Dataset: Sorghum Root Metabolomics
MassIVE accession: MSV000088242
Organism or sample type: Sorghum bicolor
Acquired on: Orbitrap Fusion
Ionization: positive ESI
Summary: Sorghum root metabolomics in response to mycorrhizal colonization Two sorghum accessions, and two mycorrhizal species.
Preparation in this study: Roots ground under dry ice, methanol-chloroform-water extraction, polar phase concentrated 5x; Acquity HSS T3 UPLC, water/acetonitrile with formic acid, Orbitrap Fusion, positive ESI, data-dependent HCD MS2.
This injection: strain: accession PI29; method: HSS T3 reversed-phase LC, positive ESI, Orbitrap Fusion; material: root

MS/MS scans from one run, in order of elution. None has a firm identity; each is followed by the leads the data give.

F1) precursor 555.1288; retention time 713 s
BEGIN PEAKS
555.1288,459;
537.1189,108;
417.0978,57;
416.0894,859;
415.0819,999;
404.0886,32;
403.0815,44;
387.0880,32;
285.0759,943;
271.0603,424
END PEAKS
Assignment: Best ion formula, uncertain: C31H23O10+. This scan alone may not settle the call.

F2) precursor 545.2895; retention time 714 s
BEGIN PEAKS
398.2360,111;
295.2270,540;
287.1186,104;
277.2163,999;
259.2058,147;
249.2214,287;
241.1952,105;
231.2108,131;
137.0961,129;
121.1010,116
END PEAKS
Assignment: Best ion formula, uncertain: C26H45N2O8S+.

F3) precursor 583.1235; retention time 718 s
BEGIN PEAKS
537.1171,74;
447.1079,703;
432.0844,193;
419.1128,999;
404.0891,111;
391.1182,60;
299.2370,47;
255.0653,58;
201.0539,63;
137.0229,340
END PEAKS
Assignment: Best ion formula, uncertain: C32H23O11+.

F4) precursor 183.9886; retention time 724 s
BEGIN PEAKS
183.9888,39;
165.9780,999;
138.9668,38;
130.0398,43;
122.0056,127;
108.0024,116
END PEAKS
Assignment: Tentatively 2-hydroxysulfanyl-1,3-benzothiazole, OSc1nc2ccccc2s1 (C7H5NOS2, [M+H]+). Estimated probability 0.59.
Peaks: 183.9888 C7H6NOS2+ precursor; 165.9780 C7H4NS2+ loss of H2O; 122.0056 C6H4NS+ loss of CH2OS; 108.0024 C6H4S+•
Structure candidates for C7H5NOS2 [M+H]+, most likely first: 2-hydroxysulfanyl-1,3-benzothiazole, OSc1nc2ccccc2s1, p=0.59; none of these, p=0.41

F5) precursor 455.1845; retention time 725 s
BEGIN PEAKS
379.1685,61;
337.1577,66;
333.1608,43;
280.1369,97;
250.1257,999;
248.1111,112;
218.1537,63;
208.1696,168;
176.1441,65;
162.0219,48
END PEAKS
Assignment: Best ion formula, uncertain: C21H31N2O7S+. Estimated probability 0.66.
Peaks: 379.1685 C19H27N2O4S+ loss of C2H4O3; 337.1577 C17H25N2O3S+ loss of C4H6O4; 250.1257 C14H20NOS+; 248.1111 C10H18NO6+; 218.1537 C14H20NO+; 208.1696 C13H22NO+; 162.0219 C5H8NO3S+
Structure candidates for C21H30N2O7S [M+H]+, most likely first: CCc1cccc(C)c1N(C(=O)CSCC(NC(=O)CC(=O)O)C(=O)O)C(C)COC, p=0.48; none of these, p=0.52

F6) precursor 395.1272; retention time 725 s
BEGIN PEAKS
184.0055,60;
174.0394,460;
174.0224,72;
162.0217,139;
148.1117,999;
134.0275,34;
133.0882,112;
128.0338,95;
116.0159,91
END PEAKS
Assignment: Candidate ion formulas, none certain: C18H23N2O6S+ (88% of fragment height). Top candidate: [M+H]+ of C18H22N2O6S. Assuming C18H23N2O6S+: fragment formulas: 184.0055 C7H6NO3S+, 174.0394 C6H8NO5+, 162.0217 C5H8NO3S+, 148.1117 C10H14N+, 128.0338 C5H6NO3+, 116.0159 C4H6NOS+.

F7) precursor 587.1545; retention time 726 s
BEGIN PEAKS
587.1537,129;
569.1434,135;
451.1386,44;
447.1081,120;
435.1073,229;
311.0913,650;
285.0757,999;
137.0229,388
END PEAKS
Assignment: Best ion formula, uncertain: C32H27O11+. Estimated probability 0.83.
Peaks: 587.1537 C32H27O11+ precursor; 569.1434 C32H25O10+ loss of H2O; 451.1386 C25H23O8+ loss of C7H4O3; 435.1073 C24H19O8+ loss of C8H8O3; 311.0913 C18H15O5+; 285.0757 C16H13O5+; 137.0229 C7H5O3+

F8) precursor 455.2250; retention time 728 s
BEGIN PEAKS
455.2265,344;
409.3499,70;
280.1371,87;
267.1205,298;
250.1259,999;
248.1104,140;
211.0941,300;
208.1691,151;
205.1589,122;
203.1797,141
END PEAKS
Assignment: Best ion formula, uncertain: C21H36NaO9+. This scan alone may not settle the call. Some main peaks are unassigned, so the spectrum may be mixed.

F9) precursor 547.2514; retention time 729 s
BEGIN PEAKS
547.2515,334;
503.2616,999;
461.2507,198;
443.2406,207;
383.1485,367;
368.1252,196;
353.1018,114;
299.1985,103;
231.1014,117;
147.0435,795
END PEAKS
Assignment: Likely formula C27H40O10 ([M+Na]+, ion C27H40NaO10+).

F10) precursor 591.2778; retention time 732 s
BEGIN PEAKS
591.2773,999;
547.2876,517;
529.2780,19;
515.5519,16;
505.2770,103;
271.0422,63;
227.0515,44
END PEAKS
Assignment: Likely formula C29H44O11 ([M+Na]+, ion C29H44NaO11+). Estimated probability 0.86.
Peaks: 591.2773 C29H44NaO11+ precursor; 547.2876 C28H44NaO9+ loss of CO2; 271.0422 C9H12NaO8+; 227.0515 C8H12NaO6+

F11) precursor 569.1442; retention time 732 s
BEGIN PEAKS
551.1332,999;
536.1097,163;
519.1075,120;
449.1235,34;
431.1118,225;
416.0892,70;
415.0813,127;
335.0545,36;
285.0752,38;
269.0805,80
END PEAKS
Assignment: Likely formula C32H24O10 ([M+H]+, ion C32H25O10+). Estimated probability 0.83.
Peaks: 551.1332 C32H23O9+ loss of H2O; 536.1097 C31H20O9+•; 431.1118 C25H19O7+ loss of C7H6O3; 269.0805 C16H13O4+

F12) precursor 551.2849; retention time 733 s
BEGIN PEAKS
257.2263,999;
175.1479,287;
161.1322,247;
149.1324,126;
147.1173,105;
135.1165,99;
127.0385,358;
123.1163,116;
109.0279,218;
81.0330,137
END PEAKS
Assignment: [M+H]+ of C29H42O10; a weak lead is C=C1CC23CCC4C(C)(C(=O)OC5OC(COC(=O)CC(=O)O)C(O)C(O)C5O)CCCC4(C)C2CCC1C3 or something close to it. Estimated probability 0.50.
Peaks: 257.2263 C19H29+; 175.1479 C13H19+; 161.1322 C12H17+; 149.1324 C11H17+; 147.1173 C11H15+; 135.1165 C10H15+; 127.0385 C6H7O3+; 123.1163 C9H15+; 109.0279 C6H5O2+; 81.0330 C5H5O+
Structure candidates for C29H42O10 [M+H]+, most likely first: C=C1CC23CCC4C(C)(C(=O)OC5OC(COC(=O)CC(=O)O)C(O)C(O)C5O)CCCC4(C)C2CCC1C3, p=0.28; C=C1CC23CCC4C(C)(C(=O)OC5OC(CO)C(O)C(O)C5OC(=O)CC(=O)O)CCCC4(C)C2CCC1C3, p=0.04; none of these, p=0.68

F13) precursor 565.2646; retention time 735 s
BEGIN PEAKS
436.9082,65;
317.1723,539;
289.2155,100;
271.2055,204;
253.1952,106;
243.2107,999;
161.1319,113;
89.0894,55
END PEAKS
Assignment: Best ion formula, uncertain: C29H41O11+. Estimated probability 0.74.
Peaks: 289.2155 C19H29O2+; 271.2055 C19H27O+; 253.1952 C19H25+; 243.2107 C18H27+; 161.1319 C12H17+

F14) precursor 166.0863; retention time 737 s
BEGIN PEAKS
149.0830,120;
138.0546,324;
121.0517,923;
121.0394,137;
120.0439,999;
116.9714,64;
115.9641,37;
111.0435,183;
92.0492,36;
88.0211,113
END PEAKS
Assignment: Tentatively (NE)-N-[(4-ethoxyphenyl)methylidene]hydroxylamine, CCOc1ccc(C=NO)cc1 (C9H11NO2, [M+H]+). Estimated probability 0.68.
Peaks: 149.0830 C9H11NO+•; 138.0546 C7H8NO2+ loss of C2H4; 121.0517 C7H7NO+•; 120.0439 C7H6NO+ loss of C2H6O; 111.0435 C6H7O2+ loss of C3H5N
Structure candidates for C9H11NO2 [M+H]+, most likely first: (NE)-N-[(4-ethoxyphenyl)methylidene]hydroxylamine, CCOc1ccc(C=NO)cc1, p=0.68; 4-(1-oxidoazetidin-1-ium-1-yl)phenol, [O-][N+]1(c2ccc(O)cc2)CCC1, p=0.05; none of these, p=0.27

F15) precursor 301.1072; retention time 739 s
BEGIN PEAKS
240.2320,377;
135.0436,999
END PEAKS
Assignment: Likely formula C17H16O5 ([M+H]+, ion C17H17O5+). Estimated probability 0.72.
Peaks: 135.0436 C8H7O2+ loss of C9H10O3

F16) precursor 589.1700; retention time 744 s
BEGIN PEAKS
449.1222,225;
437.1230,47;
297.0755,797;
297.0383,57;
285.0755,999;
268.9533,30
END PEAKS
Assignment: Best ion formula, uncertain: C32H29O11+. This ion alone may not settle the call. Estimated probability 0.68.
Peaks: 449.1222 C25H21O8+ loss of C7H8O3; 297.0755 C17H13O5+; 297.0383 C16H9O6+; 285.0755 C16H13O5+

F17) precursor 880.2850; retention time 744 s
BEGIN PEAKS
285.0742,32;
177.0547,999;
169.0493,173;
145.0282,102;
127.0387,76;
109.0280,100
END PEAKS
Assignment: [M+NH4]+ of C40H46O21; a weak lead is COc1cc(C=CC(=O)OCC2OC(COC(C)=O)(OC3OC(COC(C)=O)C(O)C(OC(C)=O)C3OC(C)=O)C(OC(=O)C=Cc3ccc(O)c(OC)c3)C2O)ccc1O or something close to it. Likely class: Carboxylic acids and derivatives. Estimated probability 0.53.
Peaks: 177.0547 C10H9O3+; 169.0493 C8H9O4+; 145.0282 C9H5O2+; 127.0387 C6H7O3+; 109.0280 C6H5O2+
Structure candidates for C40H46O21 [M+NH4]+, most likely first: COc1cc(C=CC(=O)OCC2OC(COC(C)=O)(OC3OC(COC(C)=O)C(OC(C)=O)C(O)C3OC(C)=O)C(OC(=O)C=Cc3ccc(O)c(OC)c3)C2O)ccc1O, p=0.30; COc1cc(C=CC(=O)OCC2OC(COC(C)=O)(OC3OC(COC(C)=O)C(O)C(OC(C)=O)C3OC(C)=O)C(OC(=O)C=Cc3ccc(O)c(OC)c3)C2O)ccc1O, p=0.19; COc1cc(C=CC(=O)OCC2OC(COC(C)=O)(OC3OC(COC(C)=O)C(OC(C)=O)C(OC(C)=O)C3O)C(OC(=O)C=Cc3ccc(O)c(OC)c3)C2O)ccc1O, p=0.09; none of these, p=0.42

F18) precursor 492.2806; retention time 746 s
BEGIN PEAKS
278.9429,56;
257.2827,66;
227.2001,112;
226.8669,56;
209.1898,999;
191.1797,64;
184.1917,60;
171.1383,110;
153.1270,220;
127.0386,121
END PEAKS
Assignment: Best ion formula, uncertain: C23H42NO10+. This ion alone may not settle the call. Estimated probability 0.74.
Peaks: 257.2827 C17H37O+; 227.2001 C14H27O2+; 209.1898 C14H25O+; 191.1797 C14H23+; 171.1383 C10H19O2+; 153.1270 C10H17O+; 127.0386 C6H7O3+

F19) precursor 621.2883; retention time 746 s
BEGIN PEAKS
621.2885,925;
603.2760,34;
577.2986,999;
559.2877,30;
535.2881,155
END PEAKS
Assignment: Likely formula C30H46O12 ([M+Na]+, ion C30H46NaO12+).

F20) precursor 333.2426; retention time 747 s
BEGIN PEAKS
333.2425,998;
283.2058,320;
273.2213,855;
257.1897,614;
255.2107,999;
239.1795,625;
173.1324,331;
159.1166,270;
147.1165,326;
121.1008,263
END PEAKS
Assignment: Likely formula C21H32O3 ([M+H]+, ion C21H33O3+). Estimated probability 0.82.
Peaks: 333.2425 C21H33O3+ precursor; 273.2213 C19H29O+ loss of C2H4O2; 257.1897 C18H25O+ loss of C3H8O2; 255.2107 C19H27+ loss of C2H6O3; 239.1795 C18H23+ loss of C3H10O3; 173.1324 C13H17+ loss of C8H16O3; 159.1166 C12H15+ loss of C9H18O3; 147.1165 C11H15+ loss of C10H18O3; 121.1008 C9H13+
Structure candidates for C21H32O3 [M+H]+, most likely first: COC(=O)C1(C)CCCC2(C)C1CCC13CC(C)(CCC12)CC3=O, p=0.06; COC(=O)C1(C)CCCC2(C)C3CCC4CC3(CCC12)CC41CO1, p=0.04; none of these, p=0.90

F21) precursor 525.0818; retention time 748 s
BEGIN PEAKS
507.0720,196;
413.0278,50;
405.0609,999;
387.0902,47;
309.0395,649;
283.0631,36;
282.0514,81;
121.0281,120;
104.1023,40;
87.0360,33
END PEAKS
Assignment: Ion formula C29H17O10+; adduct and structure open.

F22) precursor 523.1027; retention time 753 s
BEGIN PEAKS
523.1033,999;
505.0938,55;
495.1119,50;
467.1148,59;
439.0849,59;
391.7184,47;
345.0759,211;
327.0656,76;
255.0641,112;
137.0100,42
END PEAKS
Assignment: Best ion formula, uncertain: C30H19O9+. This scan alone may not settle the call.

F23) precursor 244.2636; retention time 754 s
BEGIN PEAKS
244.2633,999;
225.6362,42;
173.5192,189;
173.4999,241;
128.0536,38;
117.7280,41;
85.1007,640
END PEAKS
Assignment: Ion formula C15H34NO+; adduct and structure open. This scan alone may not settle the call. Estimated probability 0.93.
Peaks: 244.2633 C15H34NO+ precursor; 85.1007 C6H13+ loss of C9H21NO

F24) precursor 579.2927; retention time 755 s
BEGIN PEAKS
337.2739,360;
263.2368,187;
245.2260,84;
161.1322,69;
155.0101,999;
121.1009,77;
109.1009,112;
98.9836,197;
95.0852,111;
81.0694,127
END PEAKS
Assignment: Best ion formula, uncertain: C27H48O11P+. Estimated probability 0.81.
Peaks: 263.2368 C18H31O+; 245.2260 C18H29+; 161.1322 C12H17+; 155.0101 C3H8O5P+; 121.1009 C9H13+; 109.1009 C8H13+; 98.9836 H4O4P+; 95.0852 C7H11+; 81.0694 C6H9+

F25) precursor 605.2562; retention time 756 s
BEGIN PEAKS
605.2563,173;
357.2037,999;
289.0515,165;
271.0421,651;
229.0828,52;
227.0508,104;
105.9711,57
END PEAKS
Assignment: Likely formula C29H42O12 ([M+Na]+, ion C29H42NaO12+).

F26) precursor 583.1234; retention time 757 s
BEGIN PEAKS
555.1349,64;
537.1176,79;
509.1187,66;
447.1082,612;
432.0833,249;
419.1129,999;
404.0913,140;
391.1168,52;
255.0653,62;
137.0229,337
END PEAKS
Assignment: Best ion formula, uncertain: C32H23O11+.

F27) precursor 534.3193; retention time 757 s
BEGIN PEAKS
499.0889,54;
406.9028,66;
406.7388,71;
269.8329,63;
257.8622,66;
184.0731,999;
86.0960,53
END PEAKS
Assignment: A weak lead: PC 18:2, C26H48NO8P, [M+H]+. Estimated probability 0.63.
Peaks: 184.0731 C5H15NO4P+; 86.0960 C5H12N+

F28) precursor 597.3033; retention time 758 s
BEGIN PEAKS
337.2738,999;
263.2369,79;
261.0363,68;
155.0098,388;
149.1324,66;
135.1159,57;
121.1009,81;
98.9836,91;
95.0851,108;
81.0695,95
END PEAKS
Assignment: Ion formula C27H50O12P+; adduct and structure open.

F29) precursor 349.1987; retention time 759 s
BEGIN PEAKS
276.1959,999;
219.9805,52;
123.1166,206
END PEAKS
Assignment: Ion formula C18H30NaO5+; adduct and structure open. This ion alone may not settle the call.

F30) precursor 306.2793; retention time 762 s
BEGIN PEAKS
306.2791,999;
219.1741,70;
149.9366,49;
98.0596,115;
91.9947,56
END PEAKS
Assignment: Likely formula C20H35NO ([M+H]+, ion C20H36NO+). Estimated probability 0.71.
Peaks: 306.2791 C20H36NO+ precursor; 219.1741 C15H23O+ loss of C5H13N; 98.0596 C5H8NO+

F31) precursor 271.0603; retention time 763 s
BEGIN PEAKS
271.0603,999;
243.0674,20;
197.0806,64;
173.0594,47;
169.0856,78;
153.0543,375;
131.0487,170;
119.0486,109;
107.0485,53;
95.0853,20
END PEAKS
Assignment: Best ion formula, uncertain: C15H11O5+.

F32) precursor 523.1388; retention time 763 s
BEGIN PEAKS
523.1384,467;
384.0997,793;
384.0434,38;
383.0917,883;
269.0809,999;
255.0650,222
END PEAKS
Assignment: Best ion formula, uncertain: C31H23O8+.

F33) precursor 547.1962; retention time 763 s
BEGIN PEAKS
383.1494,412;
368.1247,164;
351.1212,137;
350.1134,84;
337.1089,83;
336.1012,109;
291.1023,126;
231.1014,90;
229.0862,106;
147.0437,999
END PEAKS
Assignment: Likely formula C31H30O9 ([M+H]+, ion C31H31O9+). Estimated probability 0.71.
Peaks: 368.1247 C21H20O6+•; 351.1212 C21H19O5+ loss of C10H12O4; 231.1014 C14H15O3+; 147.0437 C9H7O2+

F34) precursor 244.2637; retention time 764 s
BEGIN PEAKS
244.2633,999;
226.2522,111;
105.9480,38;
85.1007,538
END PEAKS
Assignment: Likely formula C15H33NO ([M+H]+, ion C15H34NO+). Estimated probability 0.79.
Peaks: 244.2633 C15H34NO+ precursor; 226.2522 C15H32N+ loss of H2O; 85.1007 C6H13+ loss of C9H21NO
Structure candidates for C15H33NO [M+H]+, most likely first: 2-(ethylamino)tridecan-1-ol, CCCCCCCCCCCC(CO)NCC, p=0.26; none of these, p=0.74
